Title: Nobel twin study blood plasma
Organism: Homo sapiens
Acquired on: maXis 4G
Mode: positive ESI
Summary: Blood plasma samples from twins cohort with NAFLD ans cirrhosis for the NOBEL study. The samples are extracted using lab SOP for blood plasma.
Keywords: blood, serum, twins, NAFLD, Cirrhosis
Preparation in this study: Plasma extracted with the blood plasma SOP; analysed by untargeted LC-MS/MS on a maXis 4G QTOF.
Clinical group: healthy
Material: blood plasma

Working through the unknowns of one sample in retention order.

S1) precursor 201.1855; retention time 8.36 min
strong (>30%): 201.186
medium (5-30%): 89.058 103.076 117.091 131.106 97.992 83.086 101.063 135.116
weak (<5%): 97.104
Tentative composition C12H25O2+.

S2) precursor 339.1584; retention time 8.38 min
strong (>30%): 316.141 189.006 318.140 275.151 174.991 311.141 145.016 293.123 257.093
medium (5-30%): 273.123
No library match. Formula: undetermined.

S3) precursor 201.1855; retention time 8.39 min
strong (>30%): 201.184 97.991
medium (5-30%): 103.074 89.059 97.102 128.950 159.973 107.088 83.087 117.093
Tentative composition C12H25O2+.

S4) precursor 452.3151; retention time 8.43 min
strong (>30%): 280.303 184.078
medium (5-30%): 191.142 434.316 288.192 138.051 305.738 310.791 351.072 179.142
Tentative composition C22H47NO6P+. This scan alone may not settle the call.

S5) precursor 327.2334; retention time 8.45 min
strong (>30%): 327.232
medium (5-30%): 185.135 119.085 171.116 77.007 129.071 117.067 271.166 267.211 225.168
Ion formula C22H31O2+; adduct and structure open. This scan alone may not settle the call.

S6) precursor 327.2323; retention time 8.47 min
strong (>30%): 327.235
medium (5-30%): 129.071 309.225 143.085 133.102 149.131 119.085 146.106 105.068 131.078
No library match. Formula: undetermined. By mass alone: 143.085 C11H11+, 133.102 C10H13+, 129.071 C10H9+.

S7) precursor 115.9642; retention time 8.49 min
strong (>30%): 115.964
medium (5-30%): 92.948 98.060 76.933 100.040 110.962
Reads as inorganic or metal-containing ion. Estimated probability 0.65.

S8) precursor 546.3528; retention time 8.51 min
strong (>30%): 546.356 [precursor] 146.982 [C2H5NaO4P+]
medium (5-30%): 487.279 [C23H45NaO7P+ (C3H9N lost)] 341.306 [C21H41O3+] 543.850 543.349 86.097 [C5H12N+] 184.074 342.304 104.110
Probably LPC 18:0, C26H54NO7P, as [M+Na]+. Estimated probability 0.74.

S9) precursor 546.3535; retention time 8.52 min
strong (>30%): 546.357 [precursor] 146.983 [C2H5NaO4P+]
medium (5-30%): 341.305 [C21H41O3+] 487.282 [C23H45NaO7P+ (C3H9N lost)] 543.345 543.852 86.096 [C5H12N+] 240.101 488.284 184.071
Probably LPC 18:0, C26H54NO7P, as [M+Na]+. Estimated probability 0.74.

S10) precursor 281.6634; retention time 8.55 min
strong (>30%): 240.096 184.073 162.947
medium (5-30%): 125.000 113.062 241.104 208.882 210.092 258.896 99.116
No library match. Formula: undetermined.

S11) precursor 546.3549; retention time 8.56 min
strong (>30%): 184.074 546.353 [precursor] 341.305 [C21H41O3+] 104.107 [C5H14NO+] 146.982 [C2H5NaO4P+]
medium (5-30%): 487.280 [C23H45NaO7P+ (C3H9N lost)] 544.322 498.506 220.959 490.715
Tentative composition C26H54NNaO7P+. Likely class: Glycerophospholipids. Estimated probability 0.85.

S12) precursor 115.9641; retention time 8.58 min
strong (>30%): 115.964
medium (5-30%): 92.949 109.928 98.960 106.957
Reads as inorganic or metal-containing ion. Estimated probability 0.65.

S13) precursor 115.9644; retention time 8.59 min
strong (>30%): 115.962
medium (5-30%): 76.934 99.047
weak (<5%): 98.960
Reads as inorganic or metal-containing ion. This scan alone may not settle the call. Estimated probability 0.75.

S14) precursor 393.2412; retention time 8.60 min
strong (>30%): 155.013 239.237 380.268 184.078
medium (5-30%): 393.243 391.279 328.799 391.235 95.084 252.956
Tentative composition C19H38O6P+. Much of the strong signal is not assigned to this ion.

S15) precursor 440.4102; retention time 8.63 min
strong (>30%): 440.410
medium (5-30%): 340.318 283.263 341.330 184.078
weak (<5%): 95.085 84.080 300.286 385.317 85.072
Tentative composition C27H54NO3+.

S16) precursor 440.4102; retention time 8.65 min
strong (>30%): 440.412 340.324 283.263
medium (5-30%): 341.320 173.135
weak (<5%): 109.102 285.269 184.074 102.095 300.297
Tentative composition C27H54NO3+.

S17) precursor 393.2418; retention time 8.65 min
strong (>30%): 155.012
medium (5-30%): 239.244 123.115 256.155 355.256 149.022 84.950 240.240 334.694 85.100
Tentative composition C19H38O6P+. This scan alone may not settle the call.

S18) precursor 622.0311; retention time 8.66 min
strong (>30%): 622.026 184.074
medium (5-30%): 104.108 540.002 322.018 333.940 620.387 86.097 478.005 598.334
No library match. Formula: undetermined. By mass alone: 104.108 C5H14NO+, 86.097 C5H12N+. Commonly read as 104.108 (choline), though other structures fit.

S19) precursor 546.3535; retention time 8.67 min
strong (>30%): 546.354 [precursor] 104.107 [C5H14NO+] 487.280 [C23H45NaO7P+ (C3H9N lost)] 543.346
medium (5-30%): 543.848 488.285 146.982 [C2H5NaO4P+] 341.307 544.350 86.096 [C5H12N+]
Tentatively the lipid LPC 18:0 (C26H54NO7P, [M+Na]+). Estimated probability 0.54.

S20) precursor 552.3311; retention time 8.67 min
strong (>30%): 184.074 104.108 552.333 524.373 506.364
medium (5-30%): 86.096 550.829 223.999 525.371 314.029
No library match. Formula: undetermined. By mass alone: 104.108 C5H14NO+, 86.096 C5H12N+. Commonly read as 104.108 (choline), though other structures fit.

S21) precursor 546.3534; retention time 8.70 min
strong (>30%): 546.354 [precursor] 487.280 [C23H45NaO7P+ (C3H9N lost)] 104.107 [C5H14NO+]
medium (5-30%): 543.345 543.847 488.283 146.982 [C2H5NaO4P+] 341.304 [C21H41O3+] 184.074 544.349
Tentatively the lipid LPC 18:0 (C26H54NO7P, [M+Na]+). Estimated probability 0.54.

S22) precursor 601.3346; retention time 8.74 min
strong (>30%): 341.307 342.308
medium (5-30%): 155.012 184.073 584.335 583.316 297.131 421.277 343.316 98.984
Ion formula C27H54O12P+; adduct and structure open. This scan alone may not settle the call.

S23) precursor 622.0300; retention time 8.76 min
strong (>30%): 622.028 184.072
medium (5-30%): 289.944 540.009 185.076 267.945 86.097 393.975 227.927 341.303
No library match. Formula: undetermined. By mass alone: 86.097 C5H12N+.

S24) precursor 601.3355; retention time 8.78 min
strong (>30%): 341.305 [C21H41O3+]
medium (5-30%): 342.311 155.011 [C3H8O5P+] 184.071 421.274 [C21H42O6P+ (C6H12O6 lost)] 335.073 343.307
weak (<5%): 583.336 81.069 [C6H9+] 565.318
Tentatively the lipid LPI 18:0 (C27H53O12P, [M+H]+). This scan alone may not settle the call. Estimated probability 0.69.

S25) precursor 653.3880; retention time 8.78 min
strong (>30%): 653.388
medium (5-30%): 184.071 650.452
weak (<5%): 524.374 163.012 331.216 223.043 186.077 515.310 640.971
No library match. Formula: undetermined.

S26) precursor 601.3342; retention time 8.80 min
strong (>30%): 341.305 [C21H41O3+] 342.309
medium (5-30%): 155.009 421.273 [C21H42O6P+ (C6H12O6 lost)] 184.072 583.320 565.314 [C27H50O10P+ (2 H2O lost)] 547.053 98.987
weak (<5%): 165.091 [C10H13O2+]
Tentatively the lipid LPI 18:0 (C27H53O12P, [M+H]+). This scan alone may not settle the call. Estimated probability 0.69.

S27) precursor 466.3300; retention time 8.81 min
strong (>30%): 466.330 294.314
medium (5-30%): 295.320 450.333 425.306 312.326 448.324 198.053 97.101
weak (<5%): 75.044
Ion formula C23H49NO6P+; adduct and structure open.

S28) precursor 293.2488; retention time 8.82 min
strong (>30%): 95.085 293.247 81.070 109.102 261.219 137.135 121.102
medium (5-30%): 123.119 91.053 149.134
Ion formula C19H33O2+; adduct and structure open.

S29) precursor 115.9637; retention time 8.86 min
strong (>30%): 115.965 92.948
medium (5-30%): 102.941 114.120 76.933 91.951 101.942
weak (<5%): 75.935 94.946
Reads as inorganic or metal-containing ion. Estimated probability 0.80.

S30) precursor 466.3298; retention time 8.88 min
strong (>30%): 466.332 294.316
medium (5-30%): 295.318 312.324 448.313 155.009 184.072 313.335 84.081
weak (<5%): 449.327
Ion formula C23H49NO6P+; adduct and structure open. This scan alone may not settle the call.

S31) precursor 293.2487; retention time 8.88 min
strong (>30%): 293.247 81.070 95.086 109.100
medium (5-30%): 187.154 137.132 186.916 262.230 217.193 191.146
Ion formula C19H33O2+; adduct and structure open.

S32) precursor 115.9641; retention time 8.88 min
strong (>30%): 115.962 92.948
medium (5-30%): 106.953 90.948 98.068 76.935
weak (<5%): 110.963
Reads as inorganic or metal-containing ion. Estimated probability 0.65.

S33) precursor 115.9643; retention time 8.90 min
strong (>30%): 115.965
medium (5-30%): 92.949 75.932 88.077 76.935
Reads as inorganic or metal-containing ion. Estimated probability 0.65.

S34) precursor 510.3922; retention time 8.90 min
strong (>30%): 510.394 [precursor] 104.107 [C5H14NO+] 184.074 [C5H15NO4P+]
medium (5-30%): 124.999 [C2H6O4P+] 508.370
weak (<5%): 86.097 [C5H12N+] 166.062 [C5H13NO3P+] 425.208 181.026 [C5H10O5P+] 508.336
Probably LPC O-18:0, C26H56NO6P, as [M+H]+. Estimated probability 0.73.
